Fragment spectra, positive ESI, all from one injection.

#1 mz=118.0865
tall, > 40 % | 58.0651 [C3H8N+ (loss of C2H4O2)]
medium, 10–40 % | 74.3650 47.9360 58.0955
short, ≤ 10 % | 50.2906 64.8853 104.2032 104.7257 50.5604 65.3814
What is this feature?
The ion is C5H12NO2+. Confidence 0.99. It comes off at 204 s.

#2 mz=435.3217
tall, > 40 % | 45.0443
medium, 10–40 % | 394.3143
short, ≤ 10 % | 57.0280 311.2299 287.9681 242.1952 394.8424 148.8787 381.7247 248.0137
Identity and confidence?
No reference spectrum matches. Formula candidates: C25H43N2O4+ (31% of fragment height). It comes off at 205 s.

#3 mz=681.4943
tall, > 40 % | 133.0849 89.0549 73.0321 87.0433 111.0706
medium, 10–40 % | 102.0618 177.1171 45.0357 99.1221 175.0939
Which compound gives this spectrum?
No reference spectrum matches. No confident formula. It comes off at 202 s.

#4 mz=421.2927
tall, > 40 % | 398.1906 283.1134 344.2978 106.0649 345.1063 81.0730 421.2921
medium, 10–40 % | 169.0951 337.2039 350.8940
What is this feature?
Best ion formula, uncertain: C23H42NaO5+. Another ion of the same compound would help confirm this. Some main peaks are unassigned, so the spectrum may be mixed. It comes off at 197 s.

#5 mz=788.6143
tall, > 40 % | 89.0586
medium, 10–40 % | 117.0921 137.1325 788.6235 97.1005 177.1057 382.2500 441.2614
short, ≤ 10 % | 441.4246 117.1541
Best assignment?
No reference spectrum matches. No confident formula. It comes off at 191 s.

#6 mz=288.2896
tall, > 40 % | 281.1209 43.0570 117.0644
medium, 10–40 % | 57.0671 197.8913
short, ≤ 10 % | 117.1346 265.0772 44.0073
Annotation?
Best ion formula, uncertain: C17H38NO2+. A better scan would help confirm this. Some main peaks are unassigned, so the spectrum may be mixed. It comes off at 206 s.

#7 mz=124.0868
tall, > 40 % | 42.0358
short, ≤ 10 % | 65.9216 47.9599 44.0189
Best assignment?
Best ion formula, uncertain: C6H10N3+. Some main peaks are unassigned, so the spectrum may be mixed. It comes off at 196 s.

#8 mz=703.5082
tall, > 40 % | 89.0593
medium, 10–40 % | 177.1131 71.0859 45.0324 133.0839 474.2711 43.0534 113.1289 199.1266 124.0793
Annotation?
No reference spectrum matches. No confident formula. It comes off at 202 s.

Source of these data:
Source: Rattus norvegicus
Group: pooled sample per diet group
Treatment: whole grain + resistant starch
Material: plasma
Method: lipidomics CSH MS/MS positive
Title: Metabolomics Workbench ST000343 - GNPS - Modification of metabolites by gut microbiota in response to diet
